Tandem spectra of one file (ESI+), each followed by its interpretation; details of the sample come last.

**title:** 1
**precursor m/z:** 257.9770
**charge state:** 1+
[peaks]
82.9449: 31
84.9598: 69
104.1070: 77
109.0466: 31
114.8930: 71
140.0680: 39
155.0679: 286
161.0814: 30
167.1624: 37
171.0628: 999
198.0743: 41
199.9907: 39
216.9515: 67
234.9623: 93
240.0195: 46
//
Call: Likely inorganic or metal-containing ion. This scan alone may not settle the call. RT 0.3 min.

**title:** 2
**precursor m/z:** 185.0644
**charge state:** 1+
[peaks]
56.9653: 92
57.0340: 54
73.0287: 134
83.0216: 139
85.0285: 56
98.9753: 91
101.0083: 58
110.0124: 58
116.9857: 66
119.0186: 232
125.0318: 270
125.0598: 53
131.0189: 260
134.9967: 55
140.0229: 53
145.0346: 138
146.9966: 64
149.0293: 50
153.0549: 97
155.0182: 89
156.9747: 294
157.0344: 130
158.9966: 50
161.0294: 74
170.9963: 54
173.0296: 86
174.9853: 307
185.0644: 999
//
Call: Ion formula C4H10N4NaO3+; adduct and structure open. This scan alone may not settle the call. RT 0.4 min.

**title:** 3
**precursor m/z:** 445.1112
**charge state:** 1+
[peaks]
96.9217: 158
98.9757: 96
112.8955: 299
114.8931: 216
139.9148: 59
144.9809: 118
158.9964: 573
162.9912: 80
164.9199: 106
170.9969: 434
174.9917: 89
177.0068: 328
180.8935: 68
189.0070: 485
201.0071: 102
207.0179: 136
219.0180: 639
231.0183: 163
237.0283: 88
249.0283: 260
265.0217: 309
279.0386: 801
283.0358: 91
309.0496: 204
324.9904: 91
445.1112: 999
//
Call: Likely metal adduct ion. RT 0.3 min.

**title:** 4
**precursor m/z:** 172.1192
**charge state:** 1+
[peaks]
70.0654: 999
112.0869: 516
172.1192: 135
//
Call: Likely formula C6H13N5O ([M+H]+, ion C6H14N5O+). RT 0.3 min.

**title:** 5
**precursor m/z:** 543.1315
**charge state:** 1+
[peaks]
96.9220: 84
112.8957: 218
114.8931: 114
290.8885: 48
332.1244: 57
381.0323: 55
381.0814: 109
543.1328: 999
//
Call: Tentative composition C21H28NaO15+. This scan alone may not settle the call. RT 0.3 min.

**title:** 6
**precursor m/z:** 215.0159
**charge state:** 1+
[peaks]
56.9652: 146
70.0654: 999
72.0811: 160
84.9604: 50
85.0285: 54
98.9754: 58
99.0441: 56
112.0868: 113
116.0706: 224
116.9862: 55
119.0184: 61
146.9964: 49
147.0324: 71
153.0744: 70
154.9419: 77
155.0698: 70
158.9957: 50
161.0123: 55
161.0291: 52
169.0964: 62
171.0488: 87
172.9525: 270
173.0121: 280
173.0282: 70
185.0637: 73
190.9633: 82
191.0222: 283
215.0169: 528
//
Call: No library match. No confident formula. Small ions: 85.0285 C4H5O2+. RT 0.4 min.

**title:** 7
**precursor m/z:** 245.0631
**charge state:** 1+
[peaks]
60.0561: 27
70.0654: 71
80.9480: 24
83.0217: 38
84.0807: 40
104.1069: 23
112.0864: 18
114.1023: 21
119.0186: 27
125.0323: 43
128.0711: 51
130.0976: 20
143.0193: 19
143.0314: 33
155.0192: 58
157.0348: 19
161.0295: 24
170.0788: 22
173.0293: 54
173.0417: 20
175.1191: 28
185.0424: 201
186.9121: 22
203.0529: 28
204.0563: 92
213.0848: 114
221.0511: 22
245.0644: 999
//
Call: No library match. No confident formula. Losses from the precursor: C2H2O to 203.0529, C2H4O2 to 185.0424. Small ions: 70.0654 C4H8N+. Possible markers: 70.0654 (proline immonium). RT 0.3 min.

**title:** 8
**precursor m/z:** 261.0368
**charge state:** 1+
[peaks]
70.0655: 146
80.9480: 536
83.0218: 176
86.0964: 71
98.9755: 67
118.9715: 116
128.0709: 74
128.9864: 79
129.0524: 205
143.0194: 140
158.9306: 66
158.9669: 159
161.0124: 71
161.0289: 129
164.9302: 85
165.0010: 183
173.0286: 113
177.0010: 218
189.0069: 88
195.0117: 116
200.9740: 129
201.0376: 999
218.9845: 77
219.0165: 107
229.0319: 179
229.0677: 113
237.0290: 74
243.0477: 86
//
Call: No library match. No confident formula. Small ions: 128.0709 C6H10NO2+, 70.0655 C4H8N+. RT 0.3 min.

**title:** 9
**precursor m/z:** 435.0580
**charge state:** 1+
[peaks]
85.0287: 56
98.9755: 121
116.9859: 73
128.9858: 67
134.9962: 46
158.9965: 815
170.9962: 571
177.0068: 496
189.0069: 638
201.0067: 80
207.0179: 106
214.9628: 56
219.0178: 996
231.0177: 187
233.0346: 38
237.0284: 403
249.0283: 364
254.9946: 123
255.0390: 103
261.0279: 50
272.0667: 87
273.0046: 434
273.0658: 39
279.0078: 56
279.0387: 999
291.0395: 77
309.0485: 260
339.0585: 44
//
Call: Likely metal adduct ion. RT 0.3 min.

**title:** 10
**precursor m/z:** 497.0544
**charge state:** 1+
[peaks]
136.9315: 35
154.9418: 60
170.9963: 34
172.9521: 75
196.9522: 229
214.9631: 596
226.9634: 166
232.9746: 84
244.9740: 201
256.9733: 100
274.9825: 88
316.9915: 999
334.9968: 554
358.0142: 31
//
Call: Likely inorganic or metal-containing ion. RT 0.3 min.

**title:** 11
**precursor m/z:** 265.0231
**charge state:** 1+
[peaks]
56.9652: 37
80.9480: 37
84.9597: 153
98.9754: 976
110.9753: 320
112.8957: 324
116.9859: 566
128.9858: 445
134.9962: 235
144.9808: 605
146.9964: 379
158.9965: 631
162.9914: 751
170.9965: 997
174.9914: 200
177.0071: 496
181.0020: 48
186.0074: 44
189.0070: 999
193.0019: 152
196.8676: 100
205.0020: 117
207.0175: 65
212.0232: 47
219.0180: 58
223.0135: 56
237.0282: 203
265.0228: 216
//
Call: Probably not a sample metabolite as such: calcium adduct ion, CaC7H13O8+. RT 0.3 min.

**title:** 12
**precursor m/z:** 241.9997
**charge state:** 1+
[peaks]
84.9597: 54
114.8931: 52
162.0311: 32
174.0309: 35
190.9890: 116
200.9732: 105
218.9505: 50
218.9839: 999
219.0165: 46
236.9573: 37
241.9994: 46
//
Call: Likely inorganic or metal-containing ion. RT 0.3 min.

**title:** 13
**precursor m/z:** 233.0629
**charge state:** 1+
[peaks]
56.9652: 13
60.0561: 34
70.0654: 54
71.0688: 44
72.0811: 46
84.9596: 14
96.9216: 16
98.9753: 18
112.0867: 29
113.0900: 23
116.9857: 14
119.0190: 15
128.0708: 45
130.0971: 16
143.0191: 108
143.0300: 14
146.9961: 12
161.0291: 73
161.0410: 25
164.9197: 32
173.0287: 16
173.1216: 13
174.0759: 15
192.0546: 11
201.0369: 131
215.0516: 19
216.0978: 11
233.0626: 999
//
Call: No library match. No confident formula. Losses from the precursor: H2O to 215.0516, CH4O to 201.0369. Small ions: 128.0708 C6H10NO2+, 70.0654 C4H8N+. Possible markers: 70.0654 (proline immonium). RT 0.3 min.

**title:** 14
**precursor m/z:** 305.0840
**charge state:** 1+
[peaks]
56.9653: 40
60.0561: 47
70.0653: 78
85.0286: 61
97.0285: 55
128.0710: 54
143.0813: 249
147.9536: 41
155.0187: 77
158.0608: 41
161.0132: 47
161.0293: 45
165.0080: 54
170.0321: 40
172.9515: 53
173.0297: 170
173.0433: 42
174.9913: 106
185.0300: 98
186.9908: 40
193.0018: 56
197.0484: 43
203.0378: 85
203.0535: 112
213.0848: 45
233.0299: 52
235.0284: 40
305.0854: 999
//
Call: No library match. No confident formula. Small ions: 143.0813 C6H11N2O2+, 97.0285 C5H5O2+, 85.0286 C4H5O2+, 70.0653 C4H8N+. Possible markers: 70.0653 (proline immonium). RT 0.4 min.

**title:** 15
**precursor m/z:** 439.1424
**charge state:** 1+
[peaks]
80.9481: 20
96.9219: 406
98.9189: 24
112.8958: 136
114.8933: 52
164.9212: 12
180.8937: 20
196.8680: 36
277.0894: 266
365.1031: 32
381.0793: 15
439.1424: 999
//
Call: Likely formula C15H28O13 ([M+Na]+, ion C15H28NaO13+). RT 0.3 min.

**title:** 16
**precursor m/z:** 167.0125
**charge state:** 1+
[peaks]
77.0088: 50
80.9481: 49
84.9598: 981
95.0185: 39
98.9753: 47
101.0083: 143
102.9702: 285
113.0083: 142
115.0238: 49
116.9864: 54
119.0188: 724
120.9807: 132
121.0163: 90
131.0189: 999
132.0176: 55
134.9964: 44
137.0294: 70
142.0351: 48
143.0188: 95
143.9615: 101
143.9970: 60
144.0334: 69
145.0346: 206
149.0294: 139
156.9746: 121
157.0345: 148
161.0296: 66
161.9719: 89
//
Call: Likely metal adduct ion. RT 0.2 min.

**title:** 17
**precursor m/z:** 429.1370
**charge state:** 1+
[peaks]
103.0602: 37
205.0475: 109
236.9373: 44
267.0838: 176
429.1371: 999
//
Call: Tentative composition C17H26NaO11+. This scan alone may not settle the call. RT 0.4 min.

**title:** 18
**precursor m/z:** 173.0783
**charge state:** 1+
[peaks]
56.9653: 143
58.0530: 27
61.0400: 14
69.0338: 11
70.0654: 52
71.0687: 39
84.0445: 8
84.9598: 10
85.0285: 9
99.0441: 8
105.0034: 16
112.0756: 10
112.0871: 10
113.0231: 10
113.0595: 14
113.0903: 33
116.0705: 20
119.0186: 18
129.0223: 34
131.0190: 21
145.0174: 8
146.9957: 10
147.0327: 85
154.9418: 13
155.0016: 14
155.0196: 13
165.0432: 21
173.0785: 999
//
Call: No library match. No confident formula. Small ions: 116.0705 C5H10NO2+, 113.0231 C5H5O3+, 112.0871 C5H10N3+, 99.0441 C5H7O2+, 70.0654 C4H8N+. Possible markers: 70.0654 (proline immonium). RT 0.4 min.

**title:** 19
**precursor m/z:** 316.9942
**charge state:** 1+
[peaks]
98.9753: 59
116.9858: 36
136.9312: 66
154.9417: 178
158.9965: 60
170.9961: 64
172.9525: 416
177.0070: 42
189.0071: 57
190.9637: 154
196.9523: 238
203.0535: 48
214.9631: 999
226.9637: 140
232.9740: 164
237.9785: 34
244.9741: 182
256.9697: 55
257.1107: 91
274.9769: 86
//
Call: Likely inorganic or metal-containing ion. RT 0.4 min.

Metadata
Sample origin: Homo sapiens
MS platform: Q Exactive
Treatment: bacteriophage therapy with antibiotics
Clinical group: Staphylococcus aureus device infection
Material: skin swab
Method: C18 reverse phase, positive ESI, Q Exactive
Extract: ethanol-water (1:1)
Data set: Bacteriophage
